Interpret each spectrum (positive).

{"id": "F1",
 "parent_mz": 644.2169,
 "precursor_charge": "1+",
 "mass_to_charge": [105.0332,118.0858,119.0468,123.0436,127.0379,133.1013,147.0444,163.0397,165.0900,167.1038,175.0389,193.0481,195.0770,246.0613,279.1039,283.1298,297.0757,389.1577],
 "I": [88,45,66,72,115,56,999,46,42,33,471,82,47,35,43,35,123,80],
 "annotation": ["C7H5O+","C5H12NO2+","","C7H7O2+","C6H7O3+","C10H13+","C9H7O2+","C9H7O3+","C10H13O2+","","C10H7O3+","C10H9O4+","","","","","C17H13O5+","C21H25O7+"]}
Tentative composition C28H38NO16+. Estimated probability 0.71. Elutes at 284 s.

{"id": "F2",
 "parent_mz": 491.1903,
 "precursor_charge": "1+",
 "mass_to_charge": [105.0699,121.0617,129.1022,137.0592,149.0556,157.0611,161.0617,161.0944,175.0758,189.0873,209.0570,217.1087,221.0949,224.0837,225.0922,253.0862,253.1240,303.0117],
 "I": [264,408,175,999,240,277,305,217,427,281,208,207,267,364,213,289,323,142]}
Fragments with one fitting formula: 105.0699 C8H9+. Elutes at 285 s.

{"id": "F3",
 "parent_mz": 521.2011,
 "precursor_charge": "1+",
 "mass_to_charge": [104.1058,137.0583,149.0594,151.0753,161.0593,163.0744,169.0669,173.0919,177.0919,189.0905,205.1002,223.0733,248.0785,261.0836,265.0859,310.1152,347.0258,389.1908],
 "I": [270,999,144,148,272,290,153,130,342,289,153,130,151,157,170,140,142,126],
 "annotation": ["","C8H9O2+","C9H9O2+","C9H11O2+","C10H9O2+","C10H11O2+","","","C11H13O2+","C12H13O2+","C16H13+","C15H11O2+","","","C17H13O3+","","",""]}
Tentative composition C26H33O11+. Estimated probability 0.90. Elutes at 285 s.
Structure candidates for C26H32O11 [M+H]+, most likely first: Matairesinoside, COc1cc(CC2COC(=O)C2Cc2ccc(OC3OC(CO)C(O)C(O)C3O)c(OC)c2)ccc1O, p=24%; Trachelosiaside, COc1cc(CC2COC(=O)C2Cc2cc(OC)c(O)c(C3OC(CO)C(O)C(O)C3O)c2)ccc1O, p=8%; none of these, p=68%

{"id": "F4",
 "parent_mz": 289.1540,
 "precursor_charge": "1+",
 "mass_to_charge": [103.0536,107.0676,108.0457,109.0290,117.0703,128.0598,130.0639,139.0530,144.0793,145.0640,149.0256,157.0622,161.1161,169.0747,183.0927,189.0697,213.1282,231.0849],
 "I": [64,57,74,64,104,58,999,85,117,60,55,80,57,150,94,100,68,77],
 "annotation": ["C8H7+","","","C6H5O2+","C9H9+","","C9H8N+","C11H7+","C10H10N+","C10H9O+","","","C8H17O3+","C11H9N2+","C12H11N2+","C15H9+","C15H17O+ (CH4N2O2 lost)",""]}
Tentative composition C16H21N2O3+. Estimated probability 0.57. Elutes at 287 s.

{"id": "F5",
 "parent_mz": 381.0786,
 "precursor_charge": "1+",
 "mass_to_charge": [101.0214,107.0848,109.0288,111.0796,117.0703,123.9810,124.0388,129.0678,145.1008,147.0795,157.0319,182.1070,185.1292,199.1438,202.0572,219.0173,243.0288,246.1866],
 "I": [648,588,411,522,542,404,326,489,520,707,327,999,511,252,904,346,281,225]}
Fragments with one fitting formula: 145.1008 C11H13+, 117.0703 C9H9+. Elutes at 290 s.

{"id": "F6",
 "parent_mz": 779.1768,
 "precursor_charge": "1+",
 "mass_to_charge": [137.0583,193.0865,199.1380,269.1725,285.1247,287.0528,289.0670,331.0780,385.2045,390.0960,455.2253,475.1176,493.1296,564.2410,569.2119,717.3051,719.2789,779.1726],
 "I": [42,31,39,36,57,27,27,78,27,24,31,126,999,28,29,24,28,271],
 "annotation": ["C8H9O2+","","","","","","","","","","","","","","","","","precursor"]}
C36H36NaO18+; most likely C36H36O18 as [M+Na]+. No structure assigned. Estimated probability 0.74. Elutes at 291 s.
Structure candidates for C36H36O18 [M+Na]+, most likely first: O=C(C=Cc1ccc(O)cc1)OCC1OC(Oc2c(-c3ccc(O)cc3)oc3cc(O)cc(O)c3c2=O)C(O)C(O)C1OC1OC(CO)C(O)C(O)C1O, p=15%; O=C(C=Cc1ccc(O)cc1)OCC1OC(OC2C(O)C(CO)OC(Oc3c(-c4ccc(O)cc4)oc4cc(O)cc(O)c4c3=O)C2O)C(O)C(O)C1O, p=12%; O=C(C=Cc1ccc(O)cc1)OCC1OC(OC2C(Oc3c(-c4ccc(O)cc4)oc4cc(O)cc(O)c4c3=O)OC(CO)C(O)C2O)C(O)C(O)C1O, p=6%; CC1OC(Oc2cc(O)c3c(=O)c(OC4OC(COC(=O)C=Cc5ccc(O)c(O)c5)C(O)C(O)C4O)c(-c4ccc(O)cc4)oc3c2)C(O)C(O)C1O, p=5%; none of these, p=62%

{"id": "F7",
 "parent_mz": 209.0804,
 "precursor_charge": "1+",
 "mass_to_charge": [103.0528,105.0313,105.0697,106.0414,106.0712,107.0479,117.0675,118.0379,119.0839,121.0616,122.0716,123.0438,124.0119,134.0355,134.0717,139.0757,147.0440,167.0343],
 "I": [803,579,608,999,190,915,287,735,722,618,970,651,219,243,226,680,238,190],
 "annotation": ["C8H7+","","C8H9+","","","C7H7O+","","","C9H11+ (C2H2O4 lost)","","","C7H7O2+ (C4H6O2 lost)","","","","C8H11O2+ (C3H2O2 lost)","C9H7O2+ (C2H6O2 lost)","C8H7O4+ (C3H6 lost)"]}
C11H13O4+; most likely C11H12O4 as [M+H]+. No structure assigned. Estimated probability 0.78. Elutes at 294 s.

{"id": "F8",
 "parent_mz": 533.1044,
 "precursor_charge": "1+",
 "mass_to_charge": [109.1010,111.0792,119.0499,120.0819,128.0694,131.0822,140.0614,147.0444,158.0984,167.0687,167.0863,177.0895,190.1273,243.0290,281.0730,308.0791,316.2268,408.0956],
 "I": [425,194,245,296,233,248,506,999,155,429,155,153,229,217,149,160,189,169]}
Fragments with one fitting formula: 109.1010 C8H13+. Elutes at 294 s.

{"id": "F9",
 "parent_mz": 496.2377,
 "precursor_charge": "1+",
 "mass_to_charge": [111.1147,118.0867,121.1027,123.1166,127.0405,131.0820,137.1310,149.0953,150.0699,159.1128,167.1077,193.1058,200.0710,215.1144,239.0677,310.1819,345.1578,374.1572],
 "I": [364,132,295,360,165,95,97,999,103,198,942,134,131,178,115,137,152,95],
 "annotation": ["","","","C9H15+","","","C10H17+","C10H13O+","","","","C8H17O5+","C12H10NO2+","","C15H11O3+","","",""]}
Tentative composition C21H38NO12+. Estimated probability 0.58. Elutes at 296 s.

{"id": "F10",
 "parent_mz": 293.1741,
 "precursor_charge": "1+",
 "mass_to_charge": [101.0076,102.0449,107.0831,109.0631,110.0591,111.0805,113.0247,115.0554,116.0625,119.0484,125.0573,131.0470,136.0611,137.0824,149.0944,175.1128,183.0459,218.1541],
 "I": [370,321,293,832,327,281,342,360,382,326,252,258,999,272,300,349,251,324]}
Tentative composition C17H25O4+. Elutes at 303 s.

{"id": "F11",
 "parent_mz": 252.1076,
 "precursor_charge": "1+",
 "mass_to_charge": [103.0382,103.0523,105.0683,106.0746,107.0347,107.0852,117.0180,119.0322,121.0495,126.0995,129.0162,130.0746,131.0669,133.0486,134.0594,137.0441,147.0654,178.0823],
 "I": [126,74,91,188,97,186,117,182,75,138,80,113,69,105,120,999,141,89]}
Fragments with one fitting formula: 103.0382 C4H7O3+. Elutes at 304 s.

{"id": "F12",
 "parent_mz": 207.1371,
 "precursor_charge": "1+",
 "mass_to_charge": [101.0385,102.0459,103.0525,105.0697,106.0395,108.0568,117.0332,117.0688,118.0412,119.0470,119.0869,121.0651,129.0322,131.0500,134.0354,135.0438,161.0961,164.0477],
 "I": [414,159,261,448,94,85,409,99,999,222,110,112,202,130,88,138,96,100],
 "annotation": ["C8H5+","","C8H7+","C8H9+","","","","C9H9+ (C4H10O2 lost)","","","","C8H9O+ (C5H10O lost)","","","","C8H7O2+ (C5H12 lost)","C11H13O+ (C2H6O lost)",""]}
Tentative composition C13H19O2+. Estimated probability 0.73. Elutes at 305 s.

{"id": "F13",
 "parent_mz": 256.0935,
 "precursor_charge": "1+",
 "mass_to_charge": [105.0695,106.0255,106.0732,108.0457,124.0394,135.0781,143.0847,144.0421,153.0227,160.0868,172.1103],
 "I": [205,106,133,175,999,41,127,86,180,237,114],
 "annotation": ["C8H9+","C4H5NNaO+","","","C6H6NO2+","C7H12NaO+","C11H11+","C7H7NNaO+","","",""]}
C13H15NNaO3+; most likely C13H15NO3 as [M+Na]+. No structure assigned. This ion alone may not settle the call. Estimated probability 0.77. Elutes at 306 s.

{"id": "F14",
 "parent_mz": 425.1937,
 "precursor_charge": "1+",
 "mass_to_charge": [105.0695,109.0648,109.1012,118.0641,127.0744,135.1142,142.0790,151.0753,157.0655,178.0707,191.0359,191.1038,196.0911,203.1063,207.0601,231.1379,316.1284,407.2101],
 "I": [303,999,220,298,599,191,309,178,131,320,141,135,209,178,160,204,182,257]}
Fragments with one fitting formula: 109.1012 C8H13+, 105.0695 C8H9+. Elutes at 306 s.

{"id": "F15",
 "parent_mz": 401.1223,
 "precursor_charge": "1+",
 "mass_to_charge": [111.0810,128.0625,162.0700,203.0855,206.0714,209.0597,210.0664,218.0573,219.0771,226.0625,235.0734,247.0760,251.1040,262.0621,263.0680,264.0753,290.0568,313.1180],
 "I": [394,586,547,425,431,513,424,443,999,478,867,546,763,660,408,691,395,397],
 "annotation": ["C7H11O+","","","C16H11+","","C14H9O2+","","","","","C16H11O2+","C17H11O2+","C17H15O2+","","C17H11O3+","","",""]}
Tentative composition C21H21O8+. Estimated probability 0.54. Elutes at 310 s.

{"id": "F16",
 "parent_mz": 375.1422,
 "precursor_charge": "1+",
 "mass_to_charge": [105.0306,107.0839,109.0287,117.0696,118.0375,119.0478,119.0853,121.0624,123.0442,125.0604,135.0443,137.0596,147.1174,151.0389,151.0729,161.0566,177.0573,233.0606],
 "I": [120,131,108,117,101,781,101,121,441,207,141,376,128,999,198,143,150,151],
 "annotation": ["","C8H11+","C6H5O2+","C9H9+","","C8H7O+","C9H11+","","C7H7O2+","C7H9O2+","C8H7O2+","C8H9O2+","C11H15+","C8H7O3+","","","",""]}
C20H23O7+; most likely C20H22O7 as [M+H]+. No structure assigned. Estimated probability 0.82. Elutes at 310 s.

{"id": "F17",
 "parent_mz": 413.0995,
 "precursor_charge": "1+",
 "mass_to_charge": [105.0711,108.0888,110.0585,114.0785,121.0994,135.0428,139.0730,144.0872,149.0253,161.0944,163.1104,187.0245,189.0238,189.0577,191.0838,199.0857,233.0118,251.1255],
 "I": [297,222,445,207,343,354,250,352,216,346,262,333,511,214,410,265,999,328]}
Tentative composition C20H22KO7+. This ion alone may not settle the call. Much of the strong signal is not assigned to this ion. Elutes at 310 s.

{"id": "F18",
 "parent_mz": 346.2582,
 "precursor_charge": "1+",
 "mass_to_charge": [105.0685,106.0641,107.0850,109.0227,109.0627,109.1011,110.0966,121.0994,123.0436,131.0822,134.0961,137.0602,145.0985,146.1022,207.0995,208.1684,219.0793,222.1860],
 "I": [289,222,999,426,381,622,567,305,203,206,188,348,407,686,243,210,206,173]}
Fragments with one fitting formula: 134.0961 C9H12N+, 110.0966 C7H12N+, 109.1011 C8H13+, 107.0850 C8H11+. Elutes at 311 s.

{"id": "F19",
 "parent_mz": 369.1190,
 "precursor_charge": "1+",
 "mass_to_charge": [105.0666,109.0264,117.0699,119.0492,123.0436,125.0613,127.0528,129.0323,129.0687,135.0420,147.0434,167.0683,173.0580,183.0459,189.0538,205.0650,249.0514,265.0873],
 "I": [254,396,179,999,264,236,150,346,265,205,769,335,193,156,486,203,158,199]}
Neutral losses: C6H12O6 to 189.0538. Fragments with one fitting formula: 117.0699 C9H9+. Candidate ion formulas, none certain: C18H17N4O5+ 0.19. Elutes at 314 s.

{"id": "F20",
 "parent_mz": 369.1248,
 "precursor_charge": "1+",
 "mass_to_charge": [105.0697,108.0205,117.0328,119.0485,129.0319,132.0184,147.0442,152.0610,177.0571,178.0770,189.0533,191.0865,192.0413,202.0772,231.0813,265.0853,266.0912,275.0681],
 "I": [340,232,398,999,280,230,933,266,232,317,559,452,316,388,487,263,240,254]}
Fragments with one fitting formula: 105.0697 C8H9+. Elutes at 315 s.

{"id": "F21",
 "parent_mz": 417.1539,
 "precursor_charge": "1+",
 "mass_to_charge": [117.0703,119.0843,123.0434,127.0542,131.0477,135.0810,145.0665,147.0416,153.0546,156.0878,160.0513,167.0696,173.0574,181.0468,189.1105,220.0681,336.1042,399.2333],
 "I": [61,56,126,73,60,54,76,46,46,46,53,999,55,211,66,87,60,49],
 "annotation": ["C9H9+","C9H11+","C7H7O2+","C10H7+","C9H7O+","C9H11O+","","","C8H9O3+","","","C9H11O3+","","","C9H17O4+","","",""]}
Tentative composition C22H25O8+. Estimated probability 0.57. Elutes at 317 s.

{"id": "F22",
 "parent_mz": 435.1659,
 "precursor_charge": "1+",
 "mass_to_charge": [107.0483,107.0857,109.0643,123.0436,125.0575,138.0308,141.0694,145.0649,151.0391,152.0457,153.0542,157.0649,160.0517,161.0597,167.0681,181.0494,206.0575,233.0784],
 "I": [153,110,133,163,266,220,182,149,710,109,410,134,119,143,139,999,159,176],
 "annotation": ["C7H7O+","C8H11+","C7H9O+","C7H7O2+","","","C11H9+","C10H9O+","C8H7O3+","","C8H9O3+","C11H9O+","","C10H9O2+","","C9H9O4+","","C13H13O4+"]}
Tentative composition C22H27O9+. Estimated probability 0.57. Elutes at 318 s.
Structure candidates for C22H26O9 [M+H]+, most likely first: Ciwujiatone, COc1cc(C(=O)C2COC(c3cc(OC)c(O)c(OC)c3)C2CO)cc(OC)c1O, p=20%; Inflatin D, COc1cc(=O)oc2c1C(OC1OC(C)C(C)c3oc(=O)cc(OC)c31)OC(C)C2C, p=5%; none of these, p=75%

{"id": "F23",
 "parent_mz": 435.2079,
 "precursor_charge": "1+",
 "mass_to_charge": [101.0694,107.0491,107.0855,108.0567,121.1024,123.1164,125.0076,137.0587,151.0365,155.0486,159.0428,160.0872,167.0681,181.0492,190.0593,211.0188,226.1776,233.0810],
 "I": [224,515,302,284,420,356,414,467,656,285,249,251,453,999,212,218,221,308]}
Fragments with one fitting formula: 123.1164 C9H15+, 107.0855 C8H11+, 101.0694 C4H9N2O+. Elutes at 320 s.

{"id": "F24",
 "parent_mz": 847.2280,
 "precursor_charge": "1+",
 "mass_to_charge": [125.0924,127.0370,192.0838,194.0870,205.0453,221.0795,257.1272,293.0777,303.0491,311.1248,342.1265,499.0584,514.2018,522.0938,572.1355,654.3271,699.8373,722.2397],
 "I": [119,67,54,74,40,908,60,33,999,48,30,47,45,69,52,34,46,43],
 "annotation": ["","","","","","C12H13O4+","","","C15H11O7+","C19H19O4+","","C16H19O18+","","","","","",""]}
Tentative composition C39H43O21+. Estimated probability 0.67. Elutes at 320 s.
Structure candidates for C39H42O21 [M+H]+, most likely first: CC1OC(OCC2OC(Oc3c(-c4ccc(O)c(O)c4)oc4cc(O)cc(O)c4c3=O)C(OC3OCC(O)(COC(=O)c4ccccc4)C3O)C(O)C2O)C(O)C(O)C1O, p=38%; none of these, p=62%

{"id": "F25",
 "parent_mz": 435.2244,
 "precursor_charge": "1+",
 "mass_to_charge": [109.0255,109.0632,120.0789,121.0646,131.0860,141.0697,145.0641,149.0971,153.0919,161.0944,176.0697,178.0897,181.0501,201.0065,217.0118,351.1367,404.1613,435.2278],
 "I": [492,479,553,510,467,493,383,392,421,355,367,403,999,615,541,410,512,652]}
Fragments with one fitting formula: 153.0919 C9H13O2+, 141.0697 C11H9+, 131.0860 C10H11+. Elutes at 322 s.

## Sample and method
Source: Oldenlandia diffusa
Acquired on: 6545 Q-TOF LC/MS
Preparation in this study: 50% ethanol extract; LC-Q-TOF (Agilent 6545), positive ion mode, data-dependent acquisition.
Sample metadata: material: herbal medicine (traditional Chinese medicine) extract; extract: 50% ethanol
Dataset: TCM BHSSC 50% EtOH extract Positive ion data
Accession: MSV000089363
